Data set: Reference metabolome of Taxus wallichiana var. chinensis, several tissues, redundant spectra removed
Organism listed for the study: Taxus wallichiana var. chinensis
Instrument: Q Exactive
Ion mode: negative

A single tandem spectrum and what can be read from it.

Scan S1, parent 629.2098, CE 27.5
s (> 50 %): 137.024 [C7H5O3-]
m (10–50 %): 93.035 [C6H5O-],299.077 [C13H15O8-]
Interpretation: Best ion formula, uncertain: C28H37O16-.
